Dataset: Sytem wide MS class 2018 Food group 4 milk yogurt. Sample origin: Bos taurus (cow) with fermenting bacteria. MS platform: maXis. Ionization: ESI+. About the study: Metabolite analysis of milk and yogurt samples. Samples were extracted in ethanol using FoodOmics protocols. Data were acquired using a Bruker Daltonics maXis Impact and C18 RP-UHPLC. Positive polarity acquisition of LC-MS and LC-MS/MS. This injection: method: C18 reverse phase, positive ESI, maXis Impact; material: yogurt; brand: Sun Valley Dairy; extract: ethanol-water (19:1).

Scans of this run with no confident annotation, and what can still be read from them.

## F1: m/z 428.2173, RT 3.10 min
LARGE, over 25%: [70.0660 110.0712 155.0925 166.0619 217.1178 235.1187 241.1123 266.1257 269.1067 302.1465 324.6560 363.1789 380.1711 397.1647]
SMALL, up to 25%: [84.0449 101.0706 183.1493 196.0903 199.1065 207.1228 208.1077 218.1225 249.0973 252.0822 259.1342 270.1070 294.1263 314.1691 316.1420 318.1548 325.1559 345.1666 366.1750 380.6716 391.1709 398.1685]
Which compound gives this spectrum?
Fragments with one fitting formula: 155.0925 C6H11N4O+, 110.0712 C5H8N3+, 101.0706 C4H9N2O+, 84.0449 C4H6NO+. Commonly read as 110.0712 (histidine immonium), though other structures fit.

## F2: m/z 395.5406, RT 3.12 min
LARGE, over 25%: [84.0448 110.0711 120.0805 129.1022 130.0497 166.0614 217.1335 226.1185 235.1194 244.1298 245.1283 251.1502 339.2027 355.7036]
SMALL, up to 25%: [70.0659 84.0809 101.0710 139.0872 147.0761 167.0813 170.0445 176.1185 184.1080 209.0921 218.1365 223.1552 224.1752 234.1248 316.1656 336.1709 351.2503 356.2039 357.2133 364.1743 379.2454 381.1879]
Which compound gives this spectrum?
Fragments with one fitting formula: 147.0761 C5H11N2O3+, 139.0872 C7H11N2O+, 130.0497 C5H8NO3+, 129.1022 C6H13N2O+, 120.0805 C8H10N+, 110.0711 C5H8N3+, 101.0710 C4H9N2O+, 84.0809 C5H10N+, 84.0448 C4H6NO+. Commonly read as 120.0805 (phenylalanine immonium), 110.0711 (histidine immonium), 84.0809 (lysine or pipecolate immonium), though other structures fit.

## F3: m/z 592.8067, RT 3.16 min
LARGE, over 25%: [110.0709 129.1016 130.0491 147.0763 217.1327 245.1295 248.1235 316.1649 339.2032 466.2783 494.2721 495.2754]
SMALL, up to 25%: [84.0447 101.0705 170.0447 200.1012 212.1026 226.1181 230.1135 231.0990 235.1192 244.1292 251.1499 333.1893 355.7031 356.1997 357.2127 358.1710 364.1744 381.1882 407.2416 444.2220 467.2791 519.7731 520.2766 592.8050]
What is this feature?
Fragments with one fitting formula: 147.0763 C5H11N2O3+, 130.0491 C5H8NO3+, 110.0709 C5H8N3+, 101.0705 C4H9N2O+, 84.0447 C4H6NO+. Commonly read as 110.0709 (histidine immonium), though other structures fit.

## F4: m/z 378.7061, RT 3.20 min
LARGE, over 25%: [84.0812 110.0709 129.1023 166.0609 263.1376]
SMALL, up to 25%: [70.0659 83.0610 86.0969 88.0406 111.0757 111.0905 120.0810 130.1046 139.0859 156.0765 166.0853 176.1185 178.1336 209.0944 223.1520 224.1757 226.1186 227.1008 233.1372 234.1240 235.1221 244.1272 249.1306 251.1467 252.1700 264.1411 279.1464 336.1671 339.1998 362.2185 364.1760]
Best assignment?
Fragments with one fitting formula: 129.1023 C6H13N2O+, 120.0810 C8H10N+, 110.0709 C5H8N3+, 86.0969 C5H12N+, 84.0812 C5H10N+, 83.0610 C4H7N2+. Commonly read as 120.0810 (phenylalanine immonium), 110.0709 (histidine immonium), 84.0812 (lysine or pipecolate immonium), though other structures fit.

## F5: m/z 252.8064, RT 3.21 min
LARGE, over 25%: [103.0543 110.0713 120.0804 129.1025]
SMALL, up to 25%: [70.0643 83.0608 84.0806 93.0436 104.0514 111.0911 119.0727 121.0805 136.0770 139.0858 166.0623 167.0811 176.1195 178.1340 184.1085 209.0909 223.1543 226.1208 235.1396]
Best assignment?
Not annotated.

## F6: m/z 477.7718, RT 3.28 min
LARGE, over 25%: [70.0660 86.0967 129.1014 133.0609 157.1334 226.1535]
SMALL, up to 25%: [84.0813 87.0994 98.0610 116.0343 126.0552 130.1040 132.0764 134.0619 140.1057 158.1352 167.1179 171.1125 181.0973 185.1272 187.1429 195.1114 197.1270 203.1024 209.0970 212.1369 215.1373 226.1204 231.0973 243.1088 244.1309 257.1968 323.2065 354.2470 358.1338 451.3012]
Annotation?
Fragments with one fitting formula: 167.1179 C9H15N2O+, 157.1334 C8H17N2O+, 126.0552 C6H8NO2+, 116.0343 C4H6NO3+, 86.0967 C5H12N+, 84.0813 C5H10N+. Commonly read as 86.0967 (leucine or isoleucine immonium), 84.0813 (lysine or pipecolate immonium), though other structures fit.

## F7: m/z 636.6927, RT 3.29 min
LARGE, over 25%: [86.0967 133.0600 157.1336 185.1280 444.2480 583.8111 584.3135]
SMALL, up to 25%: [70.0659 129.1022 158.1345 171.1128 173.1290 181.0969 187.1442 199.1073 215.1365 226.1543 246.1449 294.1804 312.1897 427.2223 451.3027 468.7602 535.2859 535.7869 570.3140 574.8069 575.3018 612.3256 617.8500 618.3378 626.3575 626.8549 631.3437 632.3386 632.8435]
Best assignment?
Fragments with one fitting formula: 171.1128 C8H15N2O2+, 157.1336 C8H17N2O+, 129.1022 C6H13N2O+, 86.0967 C5H12N+. Commonly read as 86.0967 (leucine or isoleucine immonium), though other structures fit.

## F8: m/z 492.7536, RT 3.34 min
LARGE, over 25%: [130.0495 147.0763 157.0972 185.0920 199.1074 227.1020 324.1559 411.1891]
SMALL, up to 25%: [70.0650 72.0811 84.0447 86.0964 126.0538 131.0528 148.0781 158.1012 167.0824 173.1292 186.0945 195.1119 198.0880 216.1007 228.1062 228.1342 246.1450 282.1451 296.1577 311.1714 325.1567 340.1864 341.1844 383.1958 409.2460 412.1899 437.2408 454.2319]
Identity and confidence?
Fragments with one fitting formula: 157.0972 C7H13N2O2+, 147.0763 C5H11N2O3+, 130.0495 C5H8NO3+, 84.0447 C4H6NO+, 72.0811 C4H10N+, 70.0650 C4H8N+. Commonly read as 84.0447 (glutamate or glutamine fragment), though other structures fit.

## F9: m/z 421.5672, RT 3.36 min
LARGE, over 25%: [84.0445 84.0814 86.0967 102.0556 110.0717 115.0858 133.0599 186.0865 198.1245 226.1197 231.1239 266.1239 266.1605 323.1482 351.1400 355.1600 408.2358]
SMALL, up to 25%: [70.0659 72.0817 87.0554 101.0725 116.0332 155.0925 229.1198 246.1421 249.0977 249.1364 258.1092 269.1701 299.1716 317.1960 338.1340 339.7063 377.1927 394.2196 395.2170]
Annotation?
Fragments with one fitting formula: 155.0925 C6H11N4O+, 115.0858 C5H11N2O+, 102.0556 C4H8NO2+, 87.0554 C3H7N2O+, 86.0967 C5H12N+, 84.0814 C5H10N+, 84.0445 C4H6NO+, 70.0659 C4H8N+. Commonly read as 86.0967 (leucine or isoleucine immonium), 84.0814 (lysine or pipecolate immonium), 84.0445 (glutamate or glutamine fragment), though other structures fit.

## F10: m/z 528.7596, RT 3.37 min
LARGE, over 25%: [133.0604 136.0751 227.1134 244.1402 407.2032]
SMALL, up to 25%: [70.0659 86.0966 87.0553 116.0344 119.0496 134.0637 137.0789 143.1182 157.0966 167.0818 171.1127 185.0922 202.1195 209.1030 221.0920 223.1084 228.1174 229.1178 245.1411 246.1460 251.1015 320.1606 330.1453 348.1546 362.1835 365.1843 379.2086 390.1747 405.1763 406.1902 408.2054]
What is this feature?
Fragments with one fitting formula: 171.1127 C8H15N2O2+, 143.1182 C7H15N2O+, 116.0344 C4H6NO3+, 87.0553 C3H7N2O+, 86.0966 C5H12N+. Commonly read as 86.0966 (leucine or isoleucine immonium), though other structures fit.

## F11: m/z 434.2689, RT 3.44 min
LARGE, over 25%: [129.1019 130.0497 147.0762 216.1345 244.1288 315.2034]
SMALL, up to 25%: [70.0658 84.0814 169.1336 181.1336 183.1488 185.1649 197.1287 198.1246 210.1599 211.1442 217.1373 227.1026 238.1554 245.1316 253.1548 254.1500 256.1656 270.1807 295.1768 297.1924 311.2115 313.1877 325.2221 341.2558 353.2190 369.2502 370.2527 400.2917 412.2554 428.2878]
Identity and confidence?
Fragments with one fitting formula: 169.1336 C9H17N2O+, 147.0762 C5H11N2O3+, 130.0497 C5H8NO3+, 84.0814 C5H10N+, 70.0658 C4H8N+. Commonly read as 70.0658 (proline immonium), though other structures fit.

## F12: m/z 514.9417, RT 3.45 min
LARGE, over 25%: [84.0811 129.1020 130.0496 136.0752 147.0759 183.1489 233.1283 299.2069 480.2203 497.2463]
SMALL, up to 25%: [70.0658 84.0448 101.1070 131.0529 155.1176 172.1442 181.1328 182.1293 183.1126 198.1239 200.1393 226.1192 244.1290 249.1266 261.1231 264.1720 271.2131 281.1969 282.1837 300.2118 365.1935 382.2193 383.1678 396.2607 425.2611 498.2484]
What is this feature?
Fragments with one fitting formula: 172.1442 C8H18N3O+, 147.0759 C5H11N2O3+, 130.0496 C5H8NO3+, 129.1020 C6H13N2O+, 101.1070 C5H13N2+, 84.0811 C5H10N+, 84.0448 C4H6NO+, 70.0658 C4H8N+. Commonly read as 84.0811 (lysine or pipecolate immonium), 84.0448 (glutamate or glutamine fragment), though other structures fit.

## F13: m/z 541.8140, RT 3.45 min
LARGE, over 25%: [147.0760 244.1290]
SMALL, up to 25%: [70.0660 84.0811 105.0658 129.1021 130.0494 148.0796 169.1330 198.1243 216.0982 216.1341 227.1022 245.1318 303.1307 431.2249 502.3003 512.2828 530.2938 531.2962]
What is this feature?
Fragments with one fitting formula: 147.0760 C5H11N2O3+, 130.0494 C5H8NO3+, 129.1021 C6H13N2O+, 105.0658 C3H9N2O2+.

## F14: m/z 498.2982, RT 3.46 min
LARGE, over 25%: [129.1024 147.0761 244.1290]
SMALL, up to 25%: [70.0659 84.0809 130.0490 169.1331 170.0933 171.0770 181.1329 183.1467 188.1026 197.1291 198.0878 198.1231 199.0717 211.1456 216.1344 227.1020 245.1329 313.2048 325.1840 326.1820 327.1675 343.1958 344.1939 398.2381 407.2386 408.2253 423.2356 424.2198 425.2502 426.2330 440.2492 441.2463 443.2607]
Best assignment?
Fragments with one fitting formula: 147.0761 C5H11N2O3+, 130.0490 C5H8NO3+, 129.1024 C6H13N2O+, 84.0809 C5H10N+, 70.0659 C4H8N+.

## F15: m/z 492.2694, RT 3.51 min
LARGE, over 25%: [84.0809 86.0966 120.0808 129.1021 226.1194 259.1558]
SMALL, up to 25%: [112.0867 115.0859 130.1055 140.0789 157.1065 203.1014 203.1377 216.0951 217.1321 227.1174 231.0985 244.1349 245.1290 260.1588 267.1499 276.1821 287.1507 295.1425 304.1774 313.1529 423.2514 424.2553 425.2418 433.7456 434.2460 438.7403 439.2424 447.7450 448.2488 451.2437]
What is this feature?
Fragments with one fitting formula: 129.1021 C6H13N2O+, 120.0808 C8H10N+, 115.0859 C5H11N2O+, 112.0867 C5H10N3+, 86.0966 C5H12N+, 84.0809 C5H10N+. Commonly read as 120.0808 (phenylalanine immonium), 86.0966 (leucine or isoleucine immonium), 84.0809 (lysine or pipecolate immonium), though other structures fit.

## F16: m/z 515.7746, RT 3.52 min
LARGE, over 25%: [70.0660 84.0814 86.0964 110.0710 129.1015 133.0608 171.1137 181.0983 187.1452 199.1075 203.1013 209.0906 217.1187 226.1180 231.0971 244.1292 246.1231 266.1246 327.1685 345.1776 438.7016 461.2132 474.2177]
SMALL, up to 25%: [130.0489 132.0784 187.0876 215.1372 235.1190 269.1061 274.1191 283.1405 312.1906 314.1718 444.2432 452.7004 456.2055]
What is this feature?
Fragments with one fitting formula: 110.0710 C5H8N3+, 86.0964 C5H12N+, 84.0814 C5H10N+. Commonly read as 110.0710 (histidine immonium), 86.0964 (leucine or isoleucine immonium), 84.0814 (lysine or pipecolate immonium), though other structures fit.
